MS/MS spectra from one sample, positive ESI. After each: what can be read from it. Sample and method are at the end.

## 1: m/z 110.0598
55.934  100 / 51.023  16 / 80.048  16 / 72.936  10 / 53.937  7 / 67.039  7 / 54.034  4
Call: Ion C6H8NO+, likely [M+H]+ of C6H7NO; structure open. Some main peaks are unassigned, so the spectrum may be mixed. Elutes at 25 s.

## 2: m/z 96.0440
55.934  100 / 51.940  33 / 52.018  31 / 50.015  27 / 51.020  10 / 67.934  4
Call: The ion is C5H6NO+. A better scan would help confirm this. Some main peaks are unassigned, so the spectrum may be mixed. Elutes at 27 s.

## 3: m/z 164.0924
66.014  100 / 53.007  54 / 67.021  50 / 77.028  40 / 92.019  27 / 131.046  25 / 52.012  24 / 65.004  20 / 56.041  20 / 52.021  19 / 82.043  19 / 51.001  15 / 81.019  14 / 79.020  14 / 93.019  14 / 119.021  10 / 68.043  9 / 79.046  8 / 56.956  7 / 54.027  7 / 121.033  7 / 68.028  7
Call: The ion is C7H10N5+. A better scan would help confirm this. Some main peaks are unassigned, so the spectrum may be mixed. Elutes at 32 s.

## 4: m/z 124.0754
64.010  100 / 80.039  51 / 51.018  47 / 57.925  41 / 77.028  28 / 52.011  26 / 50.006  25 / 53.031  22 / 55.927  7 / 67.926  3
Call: Tentative composition C7H10NO+. Some main peaks are unassigned, so the spectrum may be mixed. Elutes at 29 s.

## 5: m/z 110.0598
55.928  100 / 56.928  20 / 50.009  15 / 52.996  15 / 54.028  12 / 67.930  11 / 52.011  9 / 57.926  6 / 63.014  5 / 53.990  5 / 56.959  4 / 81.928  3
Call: The ion is C6H8NO+. Some main peaks are unassigned, so the spectrum may be mixed. Elutes at 32 s.

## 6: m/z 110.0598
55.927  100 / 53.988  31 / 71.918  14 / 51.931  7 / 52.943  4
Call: Tentative composition C6H8NO+. Some main peaks are unassigned, so the spectrum may be mixed. Elutes at 31 s.

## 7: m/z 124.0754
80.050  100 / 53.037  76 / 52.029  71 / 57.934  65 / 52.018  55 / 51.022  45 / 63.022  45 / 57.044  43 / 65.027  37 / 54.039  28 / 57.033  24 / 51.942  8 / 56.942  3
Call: Ion C7H10NO+, likely [M+H]+ of C7H9NO; structure open. (p = 0.82). Elutes at 29 s.
Possible structures for C7H9NO [M+H]+ (probability): 4-amino-2-methylphenol, Cc1cc(N)ccc1O (12%); something else (88%)
Assigned peaks: 80.050 C5H6N+ loss of C2H4O; 63.022 C5H3+ loss of C2H7NO; 57.033 C3H5O+ loss of C4H5N; 53.037 C4H5+ loss of C3H5NO; 52.018 C3H2N+ loss of C4H8O; 51.022 C4H3+ loss of C3H7NO

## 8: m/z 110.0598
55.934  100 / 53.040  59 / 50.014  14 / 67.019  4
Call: The ion is C6H8NO+. Some main peaks are unassigned, so the spectrum may be mixed. Elutes at 23 s.

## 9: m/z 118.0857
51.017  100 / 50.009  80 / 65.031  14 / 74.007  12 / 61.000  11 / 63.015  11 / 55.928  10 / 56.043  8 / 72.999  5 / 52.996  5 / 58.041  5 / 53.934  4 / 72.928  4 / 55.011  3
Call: The ion is C5H12NO2+. A better scan would help confirm this. Some main peaks are unassigned, so the spectrum may be mixed. Elutes at 31 s.

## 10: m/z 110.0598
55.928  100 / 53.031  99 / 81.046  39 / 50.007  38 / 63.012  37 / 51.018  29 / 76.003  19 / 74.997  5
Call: The ion is C6H8NO+. Some main peaks are unassigned, so the spectrum may be mixed. Elutes at 29 s.

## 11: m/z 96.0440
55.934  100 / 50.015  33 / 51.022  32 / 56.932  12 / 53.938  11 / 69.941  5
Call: Tentative composition C5H6NO+. Some main peaks are unassigned, so the spectrum may be mixed. Elutes at 28 s.

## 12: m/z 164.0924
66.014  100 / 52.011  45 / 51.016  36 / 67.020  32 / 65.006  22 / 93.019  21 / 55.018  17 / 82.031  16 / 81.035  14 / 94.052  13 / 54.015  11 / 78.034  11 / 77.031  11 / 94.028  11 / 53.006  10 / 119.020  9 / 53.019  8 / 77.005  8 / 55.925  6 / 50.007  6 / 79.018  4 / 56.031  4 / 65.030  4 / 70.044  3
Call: The ion is C7H10N5+. A better scan would help confirm this. Some main peaks are unassigned, so the spectrum may be mixed. Elutes at 31 s.

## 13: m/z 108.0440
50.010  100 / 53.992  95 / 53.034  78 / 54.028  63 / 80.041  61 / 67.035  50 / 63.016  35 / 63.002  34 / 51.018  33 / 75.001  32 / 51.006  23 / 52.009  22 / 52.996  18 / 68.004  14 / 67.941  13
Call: The ion is C6H6NO+. A better scan would help confirm this. Some main peaks are unassigned, so the spectrum may be mixed. Elutes at 21 s.

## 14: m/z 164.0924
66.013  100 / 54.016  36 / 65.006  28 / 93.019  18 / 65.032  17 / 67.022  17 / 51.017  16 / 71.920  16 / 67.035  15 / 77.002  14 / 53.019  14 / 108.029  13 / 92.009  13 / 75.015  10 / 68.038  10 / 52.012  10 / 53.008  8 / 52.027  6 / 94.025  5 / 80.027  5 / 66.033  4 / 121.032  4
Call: The ion is C7H10N5+. A better scan would help confirm this. Some main peaks are unassigned, so the spectrum may be mixed. Elutes at 33 s.

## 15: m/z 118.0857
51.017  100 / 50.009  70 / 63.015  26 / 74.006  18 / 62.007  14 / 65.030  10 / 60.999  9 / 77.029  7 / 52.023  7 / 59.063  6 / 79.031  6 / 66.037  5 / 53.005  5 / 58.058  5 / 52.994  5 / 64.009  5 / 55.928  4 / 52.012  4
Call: The ion is C5H12NO2+. A better scan would help confirm this. Some main peaks are unassigned, so the spectrum may be mixed. Elutes at 31 s.

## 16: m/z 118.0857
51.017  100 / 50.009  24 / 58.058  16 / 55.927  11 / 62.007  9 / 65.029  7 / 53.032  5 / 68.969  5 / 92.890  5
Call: The ion is C5H12NO2+. A better scan would help confirm this. Some main peaks are unassigned, so the spectrum may be mixed. Elutes at 33 s.

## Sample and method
Source: Antarctic bacteria
Instrument: Agilent QTOF
Data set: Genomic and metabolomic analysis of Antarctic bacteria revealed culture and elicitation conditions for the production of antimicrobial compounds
Tags: Metabolome, Antarctic, Bacteria
